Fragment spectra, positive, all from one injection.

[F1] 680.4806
439.203;7[C26H32O4P+] 495.266;22[C30H40O4P+] 551.328;32[C34H48O4P+] 607.391;50[C38H56O4P+] 614.553;4 663.454;100[C42H64O4P+] 680.482;25[C42H67NO4P+ precursor]
Result: [M+NH4]+ of C42H63O4P; best candidate, uncertain: Tris(2,4-di-tert-butylphenyl)phosphate, CC(C)(C)c1ccc(OP(=O)(Oc2ccc(C(C)(C)C)cc2C(C)(C)C)Oc2ccc(C(C)(C)C)cc2C(C)(C)C)c(C(C)(C)C)c1. Estimated probability 0.53. Elutes at 7.6 min.
Ranked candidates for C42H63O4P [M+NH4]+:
- Tris(2,4-di-tert-butylphenyl)phosphate, CC(C)(C)c1ccc(OP(=O)(Oc2ccc(C(C)(C)C)cc2C(C)(C)C)Oc2ccc(C(C)(C)C)cc2C(C)(C)C)c(C(C)(C)C)c1 (53%)
- tris(3,5-ditert-butylphenyl) phosphate, CC(C)(C)c1cc(OP(=O)(Oc2cc(C(C)(C)C)cc(C(C)(C)C)c2)Oc2cc(C(C)(C)C)cc(C(C)(C)C)c2)cc(C(C)(C)C)c1 (4%)
- none of these (43%)

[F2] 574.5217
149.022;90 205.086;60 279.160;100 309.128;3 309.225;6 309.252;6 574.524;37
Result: Best ion formula, uncertain: C35H69NNaO3+. This ion alone may not settle the call. Elutes at 7.8 min.

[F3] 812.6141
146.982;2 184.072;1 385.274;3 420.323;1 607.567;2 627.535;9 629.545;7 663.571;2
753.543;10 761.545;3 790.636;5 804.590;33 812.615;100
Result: Composition C44H88NNaO8P+; not identified further. Elutes at 7.7 min.

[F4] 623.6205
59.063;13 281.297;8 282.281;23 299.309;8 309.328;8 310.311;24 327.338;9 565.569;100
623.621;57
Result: Tentative formulas, best first: C43H79N2+ 0.08. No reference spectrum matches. Elutes at 7.7 min.

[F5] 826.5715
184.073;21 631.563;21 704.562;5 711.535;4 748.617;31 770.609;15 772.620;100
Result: Best ion formula, uncertain: C44H86KNO8P+. This ion alone may not settle the call. Much of the strong signal is not assigned to this ion. Elutes at 7.5 min.

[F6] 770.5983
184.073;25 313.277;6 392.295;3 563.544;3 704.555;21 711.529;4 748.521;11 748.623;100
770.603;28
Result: Best ion formula, uncertain: C42H86NNaO7P+. This ion alone may not settle the call. Much of the strong signal is not assigned to this ion. Elutes at 7.5 min.

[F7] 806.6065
392.292;10[C20H43NO4P+] 415.321;21[C27H43O3+] 538.329;2 641.514;21 665.514;63[C39H72NO5P+•] 806.606;100[C47H85NO7P+ precursor]
Result: Best ion formula, uncertain: C47H85NO7P+. Estimated probability 0.77. Elutes at 7.7 min.

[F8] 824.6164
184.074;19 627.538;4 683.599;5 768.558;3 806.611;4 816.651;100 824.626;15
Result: Best ion formula, uncertain: C47H87NO8P+. Much of the strong signal is not assigned to this ion. Elutes at 7.7 min.

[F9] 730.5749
307.299;2[C21H39O+] 339.290;44[C21H39O3+] 367.324;1 392.294;23 462.299;3[C23H45NO6P+] 495.267;1 551.329;2 589.557;13[C39H73O3+]
607.391;2 663.456;6 664.455;5 712.566;2 723.518;17 730.577;100[C41H81NO7P+ precursor]
Result: Tentatively the lipid PE O-36:2 (C41H80NO7P, [M+H]+). Estimated probability 0.53. Elutes at 7.6 min.

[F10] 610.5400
149.024;8[C8H5O3+] 262.253;54[C18H32N+] 263.238;8[C18H31O+] 279.160;16[C16H23O4+] 313.275;82[C19H37O3+] 337.274;71[C21H37O3+] 339.288;7[C21H39O3+] 366.265;11
449.344;19 556.546;9 574.553;100 575.504;95[C37H67O4+] 593.519;11[C37H69O5+] 610.541;83[C37H72NO5+ precursor]
Result: Composition C37H72NO5+; not identified further. Likely class: Glycerolipids. Estimated probability 0.98. Elutes at 7.6 min.

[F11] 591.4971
313.275;35[C19H37O3+] 551.505;36 569.513;2 586.542;9 591.498;100[C35H68NaO5+ precursor]
Result: Best ion formula, uncertain: C35H68NaO5+. Elutes at 7.8 min.

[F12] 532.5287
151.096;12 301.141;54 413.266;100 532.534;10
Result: Best ion formula, uncertain: C32H70NO4+. A better scan would help confirm this. Much of the strong signal is not assigned to this ion. Elutes at 7.7 min.

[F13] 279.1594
121.029;9[C7H5O2+] 149.023;100[C8H5O3+] 205.086;18[C12H13O3+] 279.160;13[C16H23O4+ precursor]
Result: [M+H]+ of C16H22O4; a weak lead is Dibutyl phthalate, CCCCOC(=O)c1ccccc1C(=O)OCCCC or something close to it. Likely class: Benzene and substituted derivatives. Estimated probability 0.52. Elutes at 7.5 min.
Ranked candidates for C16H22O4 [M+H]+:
- Octyl hydrogen phthalate, CCCCCCCCOC(=O)c1ccccc1C(=O)O (30%)
- Dibutyl phthalate, CCCCOC(=O)c1ccccc1C(=O)OCCCC (13%)
- Diisobutyl phthalate, CC(C)COC(=O)c1ccccc1C(=O)OCC(C)C (5%)
- Butyl isobutyl phthalate, CCCCOC(=O)c1ccccc1C(=O)OCC(C)C (4%)
- none of these (48%)

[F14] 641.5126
289.250;2[C18H34NaO+] 301.142;2 313.275;9[C19H37O3+] 363.289;9 413.265;7[C24H38NaO4+] 532.540;1 601.518;14 603.525;3
619.534;7 621.304;2 636.558;14 636.629;1 638.588;7 641.512;100[C39H70NaO5+ precursor]
Result: Best ion formula, uncertain: C39H70NaO5+. Estimated probability 0.66. Elutes at 7.7 min.

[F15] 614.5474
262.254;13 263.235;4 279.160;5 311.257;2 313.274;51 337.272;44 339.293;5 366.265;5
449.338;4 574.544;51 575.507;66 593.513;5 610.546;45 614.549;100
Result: Best ion formula, uncertain: C38H73NNaO3+. A better scan would help confirm this. Elutes at 7.6 min.

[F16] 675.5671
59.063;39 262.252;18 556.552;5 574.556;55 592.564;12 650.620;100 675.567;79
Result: Reads as inorganic or metal-containing ion. Estimated probability 0.80. Elutes at 7.5 min.

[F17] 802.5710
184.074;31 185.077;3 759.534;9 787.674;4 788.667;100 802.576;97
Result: Composition C45H82NNaO7P+; not identified further. This ion alone may not settle the call. Elutes at 7.6 min.

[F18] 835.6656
184.073;2 626.584;5 641.588;1 652.601;9 750.581;10[C42H82NNaO6P+] 776.595;17[C44H84NNaO6P+] 782.610;2 809.654;32
835.664;100[C47H93N2NaO6P+ precursor]
Result: Composition C47H93N2NaO6P+; not identified further. Estimated probability 0.96. Elutes at 7.6 min.

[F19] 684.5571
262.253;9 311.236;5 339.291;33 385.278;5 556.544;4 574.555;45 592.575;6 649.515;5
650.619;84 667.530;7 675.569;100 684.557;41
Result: Best ion formula, uncertain: C43H74NO5+. Much of the strong signal is not assigned to this ion. Elutes at 7.5 min.

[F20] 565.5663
281.296;10[C18H37N2+] 282.279;24[C18H36NO+] 299.304;11[C18H39N2O+] 309.327;10[C20H41N2+] 310.310;30[C20H40NO+] 327.337;10[C20H43N2O+] 547.551;1 563.764;1
565.568;100[C36H73N2O2+ precursor]
Result: Likely N-[2-(hexadecanoylamino)ethyl]octadecanamide, CCCCCCCCCCCCCCCCCC(=O)NCCNC(=O)CCCCCCCCCCCCCCC or a close isomer (C36H72N2O2, [M+H]+). Estimated probability 0.73. Elutes at 7.7 min.
Ranked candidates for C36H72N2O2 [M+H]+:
- N-[2-(hexadecanoylamino)ethyl]octadecanamide, CCCCCCCCCCCCCCCCCC(=O)NCCNC(=O)CCCCCCCCCCCCCCC (73%)
- none of these (27%)

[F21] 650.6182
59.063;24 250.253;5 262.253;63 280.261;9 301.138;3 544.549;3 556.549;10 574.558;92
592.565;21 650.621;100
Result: Tentative formulas, best first: C40H80N3O3+ 0.17. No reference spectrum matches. Elutes at 7.5 min.

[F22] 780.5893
294.315;2 307.300;3[C21H39O+] 389.305;67[C25H41O3+] 392.293;40 512.315;8[C27H47NO6P+] 639.573;29[C43H75O3+] 750.564;24 762.583;4[C45H81NO6P+]
778.106;2 780.592;100[C45H83NO7P+ precursor]
Result: Tentatively the lipid PE O-40:5 (C45H82NO7P, [M+H]+). Estimated probability 0.52. Elutes at 7.6 min.

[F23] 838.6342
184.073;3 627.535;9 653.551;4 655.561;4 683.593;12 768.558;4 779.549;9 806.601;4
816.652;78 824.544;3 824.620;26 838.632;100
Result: Best ion formula, uncertain: C46H90NNaO8P+. Elutes at 7.7 min.

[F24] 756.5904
313.276;7[C19H37O3+] 365.302;6 551.504;12[C35H67O4+] 586.540;5 591.495;100 645.547;3 662.568;4 756.580;29
Result: Best ion formula, uncertain: C43H83NO7P+. Estimated probability 0.58. Elutes at 7.8 min.

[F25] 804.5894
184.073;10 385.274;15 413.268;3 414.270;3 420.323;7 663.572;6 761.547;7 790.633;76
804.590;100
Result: Best ion formula, uncertain: C45H84NNaO7P+. A better scan would help confirm this. Elutes at 7.7 min.

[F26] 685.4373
327.078;2 383.143;7[C22H24O4P+] 439.206;22[C26H32O4P+] 495.269;59[C30H40O4P+] 551.332;38[C34H48O4P+] 607.395;27[C38H56O4P+] 663.459;27 685.439;100[C42H63NaO4P+ precursor]
Result: [M+Na]+ of C42H63O4P; best candidate, uncertain: Tris(2,4-di-tert-butylphenyl)phosphate, CC(C)(C)c1ccc(OP(=O)(Oc2ccc(C(C)(C)C)cc2C(C)(C)C)Oc2ccc(C(C)(C)C)cc2C(C)(C)C)c(C(C)(C)C)c1. Estimated probability 0.63. Elutes at 7.6 min.
Ranked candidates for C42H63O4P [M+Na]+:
- Tris(2,4-di-tert-butylphenyl)phosphate, CC(C)(C)c1ccc(OP(=O)(Oc2ccc(C(C)(C)C)cc2C(C)(C)C)Oc2ccc(C(C)(C)C)cc2C(C)(C)C)c(C(C)(C)C)c1 (63%)
- tris(3,5-ditert-butylphenyl) phosphate, CC(C)(C)c1cc(OP(=O)(Oc2cc(C(C)(C)C)cc(C(C)(C)C)c2)Oc2cc(C(C)(C)C)cc(C(C)(C)C)c2)cc(C(C)(C)C)c1 (5%)
- none of these (32%)

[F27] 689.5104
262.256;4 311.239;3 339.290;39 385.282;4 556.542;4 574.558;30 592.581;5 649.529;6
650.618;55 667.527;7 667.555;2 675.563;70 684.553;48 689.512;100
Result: Best ion formula, uncertain: C43H70NaO5+. This ion alone may not settle the call. Much of the strong signal is not assigned to this ion. Elutes at 7.5 min.

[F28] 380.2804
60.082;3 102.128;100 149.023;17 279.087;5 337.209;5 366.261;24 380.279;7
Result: Low-mass fragments fit 102.128 C6H16N+. Tentative formulas, best first: C22H38NO4+ 0.29. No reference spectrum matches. Elutes at 7.8 min.

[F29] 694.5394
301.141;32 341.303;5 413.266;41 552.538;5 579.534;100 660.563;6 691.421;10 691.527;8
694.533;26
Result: Composition C37H77NO8P+; not identified further. Elutes at 7.8 min.

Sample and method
Run type: pooled QC
Data set: Metabolomics Workbench ST000682 - GNPS - Retinal tissue knockout to study efflux of cholesterol (AGCA1/G1 double KO - TY and LysM cre) - part II
